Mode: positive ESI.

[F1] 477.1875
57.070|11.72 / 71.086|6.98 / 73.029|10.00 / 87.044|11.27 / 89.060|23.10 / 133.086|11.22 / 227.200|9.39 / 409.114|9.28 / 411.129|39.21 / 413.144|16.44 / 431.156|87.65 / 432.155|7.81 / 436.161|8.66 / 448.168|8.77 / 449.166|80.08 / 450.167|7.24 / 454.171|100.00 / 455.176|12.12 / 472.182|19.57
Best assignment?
Small ions: 89.060 C4H9O2+, 87.044 C4H7O2+, 73.029 C3H5O2+, 71.086 C5H11+, 57.070 C4H9+. RT = 7.0 min

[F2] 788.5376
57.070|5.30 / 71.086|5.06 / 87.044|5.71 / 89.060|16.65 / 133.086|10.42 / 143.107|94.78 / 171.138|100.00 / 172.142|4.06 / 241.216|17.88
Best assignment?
Tentatively CCCCCCCC(=O)OCCOCCOCCOCCOCCOCCOCCOCCOCCOCCOCCOCCOC(=O)CCCCC or a related isomer (C38H74O15, [M+NH4]+). Estimated probability 0.51. RT = 7.0 min.
Annotated peaks: 57.070: C4H9+; 71.086: C5H11+; 87.044: C4H7O2+; 89.060: C4H9O2+; 143.107: C8H15O2+; 171.138: C10H19O2+; 241.216: C15H29O2+

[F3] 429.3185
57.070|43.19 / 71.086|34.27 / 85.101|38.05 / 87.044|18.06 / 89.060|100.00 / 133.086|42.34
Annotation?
Tentatively Laureth-5, CCCCCCCCCCCCOCCOCCOCCOCCOCCO or a related isomer (C22H46O6, [M+Na]+). Likely class: Organooxygen compounds. This ion alone may not settle the call. Estimated probability 0.57. RT = 7.0 min.
Annotated peaks: 57.070: C4H9+; 71.086: C5H11+; 85.101: C6H13+; 87.044: C4H7O2+

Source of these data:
Mass spectrometer: Q Exactive
Sample metadata: run type: blank; method: C18 RP-UHPLC Q Exactive positive
Data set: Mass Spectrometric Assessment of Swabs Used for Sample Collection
